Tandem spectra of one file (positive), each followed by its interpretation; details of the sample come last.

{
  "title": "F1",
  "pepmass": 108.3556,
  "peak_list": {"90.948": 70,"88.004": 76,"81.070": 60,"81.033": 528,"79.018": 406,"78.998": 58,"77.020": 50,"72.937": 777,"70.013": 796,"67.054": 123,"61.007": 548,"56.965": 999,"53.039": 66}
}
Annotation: Not annotated. RT 1.3 min.

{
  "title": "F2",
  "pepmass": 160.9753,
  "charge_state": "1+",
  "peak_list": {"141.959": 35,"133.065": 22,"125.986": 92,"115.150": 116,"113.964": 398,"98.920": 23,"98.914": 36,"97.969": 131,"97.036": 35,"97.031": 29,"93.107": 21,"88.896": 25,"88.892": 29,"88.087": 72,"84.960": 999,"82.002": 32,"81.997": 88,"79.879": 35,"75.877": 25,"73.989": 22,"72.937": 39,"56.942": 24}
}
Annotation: Reads as inorganic or metal-containing ion. RT 1.3 min.

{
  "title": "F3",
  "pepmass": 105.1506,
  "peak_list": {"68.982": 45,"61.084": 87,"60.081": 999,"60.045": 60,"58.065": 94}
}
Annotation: No confident match or formula. RT 1.3 min.

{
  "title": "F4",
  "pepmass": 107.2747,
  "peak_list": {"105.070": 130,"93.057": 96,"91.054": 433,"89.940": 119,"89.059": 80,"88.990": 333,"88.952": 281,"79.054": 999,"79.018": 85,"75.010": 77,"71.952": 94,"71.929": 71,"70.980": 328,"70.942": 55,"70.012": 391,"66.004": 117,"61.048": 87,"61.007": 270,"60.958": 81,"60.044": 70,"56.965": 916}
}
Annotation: Not annotated. RT 1.3 min.

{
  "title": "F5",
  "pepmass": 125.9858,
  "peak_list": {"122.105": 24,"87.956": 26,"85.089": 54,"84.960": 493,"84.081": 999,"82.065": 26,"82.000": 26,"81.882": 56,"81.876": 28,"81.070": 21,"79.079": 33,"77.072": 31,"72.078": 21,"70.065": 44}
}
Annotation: Reads as inorganic or metal-containing ion. RT 1.3 min.

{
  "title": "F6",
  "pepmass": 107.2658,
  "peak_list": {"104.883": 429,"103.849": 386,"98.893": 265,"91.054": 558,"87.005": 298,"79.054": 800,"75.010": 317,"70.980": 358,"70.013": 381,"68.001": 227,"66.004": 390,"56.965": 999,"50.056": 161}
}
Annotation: Unassigned. RT 1.3 min.

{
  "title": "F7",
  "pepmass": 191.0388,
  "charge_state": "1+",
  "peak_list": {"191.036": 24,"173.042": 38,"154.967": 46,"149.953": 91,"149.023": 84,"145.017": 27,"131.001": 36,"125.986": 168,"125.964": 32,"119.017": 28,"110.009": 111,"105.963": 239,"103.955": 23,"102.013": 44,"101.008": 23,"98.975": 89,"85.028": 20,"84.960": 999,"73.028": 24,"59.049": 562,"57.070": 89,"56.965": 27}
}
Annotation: Small ions: 59.049 C3H7O+, 57.070 C4H9+. RT 1.3 min.

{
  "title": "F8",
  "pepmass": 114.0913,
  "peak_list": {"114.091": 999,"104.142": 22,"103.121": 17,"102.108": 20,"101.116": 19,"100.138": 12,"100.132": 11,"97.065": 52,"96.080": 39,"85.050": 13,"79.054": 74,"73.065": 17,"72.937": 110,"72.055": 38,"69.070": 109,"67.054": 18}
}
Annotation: C6H12NO+; most likely C6H11NO as [M+H]+. No structure assigned. RT 1.3 min.
Ranked candidates: 14% Caprolactam, OC1=NCCCCC1 as [M+H]+; 5% Aminocaproic acid, NCCCCCC(=O)O as [M+H-H2O]+; 81% not listed
Peak assignments: 114.091 = C6H12NO+ precursor; 97.065 = C6H9O+ (NH3 lost); 96.080 = C6H10N+ (H2O lost); 79.054 = C6H7+ (H2O + NH3 lost); 73.065 = C4H9O+ (C2H3N lost); 69.070 = C5H9+ (CH3NO lost); 67.054 = C5H7+ (CH5NO lost)

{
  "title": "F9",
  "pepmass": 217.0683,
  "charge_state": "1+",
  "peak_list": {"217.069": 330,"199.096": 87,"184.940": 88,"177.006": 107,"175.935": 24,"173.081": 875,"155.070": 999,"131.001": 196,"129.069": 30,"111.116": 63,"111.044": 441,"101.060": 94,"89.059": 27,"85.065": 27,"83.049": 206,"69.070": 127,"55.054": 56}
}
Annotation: Composition C7H14NaO6+; not identified further. This ion alone may not settle the call. RT 1.3 min.

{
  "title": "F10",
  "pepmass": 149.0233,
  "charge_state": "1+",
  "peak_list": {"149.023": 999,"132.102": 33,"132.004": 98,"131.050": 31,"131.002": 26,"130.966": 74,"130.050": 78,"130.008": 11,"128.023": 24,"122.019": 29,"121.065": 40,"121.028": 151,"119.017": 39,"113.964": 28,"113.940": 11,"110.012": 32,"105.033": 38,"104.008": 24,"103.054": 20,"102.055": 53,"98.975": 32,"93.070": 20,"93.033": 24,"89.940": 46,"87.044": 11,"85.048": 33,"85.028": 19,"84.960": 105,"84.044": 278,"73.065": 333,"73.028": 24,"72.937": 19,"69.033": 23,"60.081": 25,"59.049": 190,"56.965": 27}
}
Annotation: Ion formula probably C8H5O3+. This scan alone may not settle the call. RT 1.4 min.

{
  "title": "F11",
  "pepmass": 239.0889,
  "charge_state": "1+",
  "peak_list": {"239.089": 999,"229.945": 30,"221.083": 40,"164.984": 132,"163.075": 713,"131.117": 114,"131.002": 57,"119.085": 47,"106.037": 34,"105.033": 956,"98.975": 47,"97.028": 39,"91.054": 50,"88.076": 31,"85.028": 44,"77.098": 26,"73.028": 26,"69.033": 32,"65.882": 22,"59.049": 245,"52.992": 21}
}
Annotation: Ion formula probably C10H16NaO5+. RT 1.4 min.
Peak assignments: 239.089 = C10H16NaO5+ precursor; 163.075 = C10H11O2+ (H5NaO3 lost); 119.085 = C9H11+ (CH5NaO5 lost); 105.033 = C7H5O+ (C3H11NaO4 lost); 97.028 = C5H5O2+ (C5H11NaO3 lost); 91.054 = C7H7+ (C3H9NaO5 lost); 85.028 = C4H5O2+ (C6H11NaO3 lost); 59.049 = C3H7O+ (C7H9NaO4 lost)

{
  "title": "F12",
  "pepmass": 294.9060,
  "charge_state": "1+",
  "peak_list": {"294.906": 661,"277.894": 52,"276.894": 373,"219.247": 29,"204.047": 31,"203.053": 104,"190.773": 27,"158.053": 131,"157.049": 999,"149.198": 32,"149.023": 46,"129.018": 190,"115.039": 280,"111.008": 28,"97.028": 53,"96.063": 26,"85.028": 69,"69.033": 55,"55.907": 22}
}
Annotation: Mass differences fit H2O to 276.894. Small ions: 85.028 C4H5O2+. RT 1.4 min.

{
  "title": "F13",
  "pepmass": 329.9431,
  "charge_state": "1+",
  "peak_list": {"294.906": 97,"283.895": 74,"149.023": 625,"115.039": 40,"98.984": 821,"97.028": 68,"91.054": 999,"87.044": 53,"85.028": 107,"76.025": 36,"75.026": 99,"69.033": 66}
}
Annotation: Small ions: 91.054 C7H7+, 87.044 C4H7O2+, 85.028 C4H5O2+. RT 1.4 min.

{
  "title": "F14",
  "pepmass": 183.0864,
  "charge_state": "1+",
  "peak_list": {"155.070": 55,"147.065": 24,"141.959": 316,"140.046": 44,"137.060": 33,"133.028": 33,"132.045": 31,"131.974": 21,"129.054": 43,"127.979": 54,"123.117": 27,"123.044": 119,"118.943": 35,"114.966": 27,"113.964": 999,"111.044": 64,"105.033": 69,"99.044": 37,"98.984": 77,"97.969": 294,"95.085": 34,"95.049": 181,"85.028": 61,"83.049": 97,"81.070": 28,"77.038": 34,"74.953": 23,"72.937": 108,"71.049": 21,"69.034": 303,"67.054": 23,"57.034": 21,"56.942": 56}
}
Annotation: Composition C6H15O6+; not identified further. Much of the strong signal is not assigned to this ion. RT 1.4 min.

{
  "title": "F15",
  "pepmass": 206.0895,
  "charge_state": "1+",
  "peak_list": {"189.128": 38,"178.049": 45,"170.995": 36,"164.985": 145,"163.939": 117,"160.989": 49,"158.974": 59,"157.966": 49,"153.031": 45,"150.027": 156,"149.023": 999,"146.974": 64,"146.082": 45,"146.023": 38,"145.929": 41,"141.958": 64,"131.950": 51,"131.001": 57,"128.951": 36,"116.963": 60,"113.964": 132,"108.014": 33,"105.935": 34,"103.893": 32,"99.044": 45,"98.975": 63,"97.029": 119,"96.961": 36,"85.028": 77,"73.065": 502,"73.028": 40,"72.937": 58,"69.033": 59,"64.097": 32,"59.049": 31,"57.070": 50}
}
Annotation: Small ions: 97.029 C5H5O2+, 85.028 C4H5O2+. RT 1.4 min.

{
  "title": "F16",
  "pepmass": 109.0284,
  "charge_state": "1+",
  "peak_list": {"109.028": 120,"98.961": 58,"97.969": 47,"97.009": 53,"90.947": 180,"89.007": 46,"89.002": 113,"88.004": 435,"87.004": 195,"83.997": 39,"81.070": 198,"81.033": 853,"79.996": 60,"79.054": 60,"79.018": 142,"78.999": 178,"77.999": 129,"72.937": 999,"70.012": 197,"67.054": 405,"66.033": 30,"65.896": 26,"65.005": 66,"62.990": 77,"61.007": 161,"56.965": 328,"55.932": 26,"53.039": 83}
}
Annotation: Composition C6H5O2+; not identified further. Much of the strong signal is not assigned to this ion. RT 1.4 min.

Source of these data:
The study covers: Aspergillaceae sp., Meruliaceae sp.
Acquired on: Q Exactive Plus
This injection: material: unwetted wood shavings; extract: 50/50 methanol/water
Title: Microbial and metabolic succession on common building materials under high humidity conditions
